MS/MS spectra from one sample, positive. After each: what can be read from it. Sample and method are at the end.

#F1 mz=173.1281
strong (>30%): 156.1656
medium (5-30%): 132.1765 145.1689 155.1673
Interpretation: The ion is C8H17N2O2+. This scan alone may not settle the call. Much of the strong signal is not assigned to this ion. Observed at 721 s. Collision energy 35.

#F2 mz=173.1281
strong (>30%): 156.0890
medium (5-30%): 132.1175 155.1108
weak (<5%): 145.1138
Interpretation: The ion is C8H17N2O2+. This scan alone may not settle the call. Observed at 717 s. Collision energy 35.

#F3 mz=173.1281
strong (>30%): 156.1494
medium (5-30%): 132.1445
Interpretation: The ion is C8H17N2O2+. This scan alone may not settle the call. Much of the strong signal is not assigned to this ion. Observed at 720 s. Collision energy 35.

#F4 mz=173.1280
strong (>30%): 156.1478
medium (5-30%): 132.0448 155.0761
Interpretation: Best ion formula, uncertain: C8H17N2O2+. This ion alone may not settle the call. Much of the strong signal is not assigned to this ion. Observed at 723 s. Collision energy 35.

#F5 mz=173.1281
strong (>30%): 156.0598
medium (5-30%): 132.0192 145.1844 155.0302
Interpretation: Best ion formula, uncertain: C8H17N2O2+. This scan alone may not settle the call. Much of the strong signal is not assigned to this ion. Observed at 713 s. Collision energy 35.

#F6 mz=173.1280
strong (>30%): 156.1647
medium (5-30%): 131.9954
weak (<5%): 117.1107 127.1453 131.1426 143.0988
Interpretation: Best ion formula, uncertain: C8H17N2O2+. This ion alone may not settle the call. Much of the strong signal is not assigned to this ion. Observed at 725 s. Collision energy 35.

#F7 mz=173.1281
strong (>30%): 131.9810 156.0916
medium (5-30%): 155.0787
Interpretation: Best ion formula, uncertain: C8H17N2O2+. This scan alone may not settle the call. Much of the strong signal is not assigned to this ion. Observed at 710 s. Collision energy 35.

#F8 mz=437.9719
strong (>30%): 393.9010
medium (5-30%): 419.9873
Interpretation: Reads as inorganic or metal-containing ion. This scan alone may not settle the call. Estimated probability 0.78. Observed at 621 s. Collision energy 35.

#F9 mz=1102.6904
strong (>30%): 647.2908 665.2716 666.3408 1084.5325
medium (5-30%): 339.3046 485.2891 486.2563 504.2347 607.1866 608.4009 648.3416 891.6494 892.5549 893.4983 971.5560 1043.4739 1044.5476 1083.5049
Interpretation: [M+H]+ of C60H92N8O11; a weak lead is Aureobasidin A, CCC(C)C1NC(=O)C2CCCN2C(=O)C(Cc2ccccc2)N(C)C(=O)C(Cc2ccccc2)NC(=O)C(C(C)C)N(C)C(=O)C(C(C)CC)OC(=O)C(C(C)(C)O)N(C)C(=O)C(CC(C)C)NC(=O)C(C(C)C)N(C)C1=O or something close to it. The selected precursor is its M+1 isotope peak. Estimated probability 0.51. Observed at 726 s. Collision energy 35.

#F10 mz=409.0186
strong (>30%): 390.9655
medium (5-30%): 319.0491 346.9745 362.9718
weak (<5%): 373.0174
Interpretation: Reads as inorganic or metal-containing ion. Estimated probability 0.80. Observed at 620 s. Collision energy 35.

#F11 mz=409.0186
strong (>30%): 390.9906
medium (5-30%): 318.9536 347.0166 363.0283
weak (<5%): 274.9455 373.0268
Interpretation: Reads as inorganic or metal-containing ion. This scan alone may not settle the call. Estimated probability 0.78. Observed at 622 s. Collision energy 35.

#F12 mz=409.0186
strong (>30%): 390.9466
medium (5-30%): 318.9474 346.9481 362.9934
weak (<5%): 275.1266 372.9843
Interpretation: Reads as inorganic or metal-containing ion. This scan alone may not settle the call. Estimated probability 0.78. Observed at 624 s. Collision energy 35.

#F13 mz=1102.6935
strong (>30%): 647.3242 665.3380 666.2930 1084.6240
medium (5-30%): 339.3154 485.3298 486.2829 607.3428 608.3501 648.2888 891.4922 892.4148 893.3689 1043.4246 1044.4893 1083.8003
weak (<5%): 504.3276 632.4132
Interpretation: [M+H]+ of C60H92N8O11; a weak lead is Aureobasidin A, CCC(C)C1NC(=O)C2CCCN2C(=O)C(Cc2ccccc2)N(C)C(=O)C(Cc2ccccc2)NC(=O)C(C(C)C)N(C)C(=O)C(C(C)CC)OC(=O)C(C(C)(C)O)N(C)C(=O)C(CC(C)C)NC(=O)C(C(C)C)N(C)C1=O or something close to it. The selected precursor is its M+1 isotope peak. Estimated probability 0.52. Observed at 701 s. Collision energy 35.

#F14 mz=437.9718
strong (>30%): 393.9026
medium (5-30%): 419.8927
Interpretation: Reads as inorganic or metal-containing ion. This scan alone may not settle the call. Estimated probability 0.78. Observed at 623 s. Collision energy 35.

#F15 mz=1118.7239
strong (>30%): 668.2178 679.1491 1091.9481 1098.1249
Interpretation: Best ion formula, uncertain: C60H96N9O11+. This ion alone may not settle the call. Much of the strong signal is not assigned to this ion. Observed at 709 s. Collision energy 35.

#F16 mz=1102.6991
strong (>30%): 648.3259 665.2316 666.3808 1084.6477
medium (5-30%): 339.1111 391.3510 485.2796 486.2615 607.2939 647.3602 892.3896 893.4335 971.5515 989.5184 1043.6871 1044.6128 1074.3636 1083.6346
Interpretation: [M+H]+ of C60H92N8O11; a weak lead is Aureobasidin A, CCC(C)C1NC(=O)C2CCCN2C(=O)C(Cc2ccccc2)N(C)C(=O)C(Cc2ccccc2)NC(=O)C(C(C)C)N(C)C(=O)C(C(C)CC)OC(=O)C(C(C)(C)O)N(C)C(=O)C(CC(C)C)NC(=O)C(C(C)C)N(C)C1=O or something close to it. The selected precursor is its M+1 isotope peak. Estimated probability 0.52. Observed at 702 s. Collision energy 35.

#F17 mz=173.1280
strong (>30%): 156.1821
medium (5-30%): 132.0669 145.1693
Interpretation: Best ion formula, uncertain: C8H17N2O2+. This ion alone may not settle the call. Much of the strong signal is not assigned to this ion. Observed at 730 s. Collision energy 35.

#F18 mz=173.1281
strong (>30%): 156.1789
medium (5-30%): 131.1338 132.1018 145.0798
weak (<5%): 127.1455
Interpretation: Best ion formula, uncertain: C8H17N2O2+. This ion alone may not settle the call. Much of the strong signal is not assigned to this ion. Observed at 728 s. Collision energy 35.

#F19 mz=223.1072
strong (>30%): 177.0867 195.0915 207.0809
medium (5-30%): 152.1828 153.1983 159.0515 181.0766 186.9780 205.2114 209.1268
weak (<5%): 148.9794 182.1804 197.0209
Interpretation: Best ion formula, uncertain: C11H15N2O3+. This ion alone may not settle the call. Much of the strong signal is not assigned to this ion. Observed at 733 s. Collision energy 35.

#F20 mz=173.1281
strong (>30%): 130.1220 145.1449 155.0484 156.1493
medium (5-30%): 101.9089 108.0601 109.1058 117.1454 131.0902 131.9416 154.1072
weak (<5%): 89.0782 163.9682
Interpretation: Best ion formula, uncertain: C8H17N2O2+. This scan alone may not settle the call. Much of the strong signal is not assigned to this ion. Observed at 733 s. Collision energy 35.

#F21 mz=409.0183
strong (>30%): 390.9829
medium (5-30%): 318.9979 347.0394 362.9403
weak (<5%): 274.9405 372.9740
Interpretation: Reads as inorganic or metal-containing ion. Estimated probability 0.80. Observed at 626 s. Collision energy 35.

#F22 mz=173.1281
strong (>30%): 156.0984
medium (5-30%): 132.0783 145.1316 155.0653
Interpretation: The ion is C8H17N2O2+. This scan alone may not settle the call. Observed at 715 s. Collision energy 35.

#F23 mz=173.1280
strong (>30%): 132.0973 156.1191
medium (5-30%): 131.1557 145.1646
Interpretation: Best ion formula, uncertain: C8H17N2O2+. This scan alone may not settle the call. Much of the strong signal is not assigned to this ion. Observed at 712 s. Collision energy 35.

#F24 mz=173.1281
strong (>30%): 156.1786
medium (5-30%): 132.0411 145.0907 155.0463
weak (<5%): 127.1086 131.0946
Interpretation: Best ion formula, uncertain: C8H17N2O2+. This scan alone may not settle the call. Much of the strong signal is not assigned to this ion. Observed at 708 s. Collision energy 35.

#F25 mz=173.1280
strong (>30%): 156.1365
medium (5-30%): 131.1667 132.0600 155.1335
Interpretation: Best ion formula, uncertain: C8H17N2O2+. This ion alone may not settle the call. Much of the strong signal is not assigned to this ion. Observed at 727 s. Collision energy 35.

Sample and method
Organism listed for the study: Brassica oleracea var. capitata
MS platform: LTQ-FT (Thermo Fisher Scientific)
Run details: cultivar: YR Tenkuu; organism: Brassica oleracea var. capitata; tissue: leaf
Title: Comparison of leaf metabolites among cabbage varieties
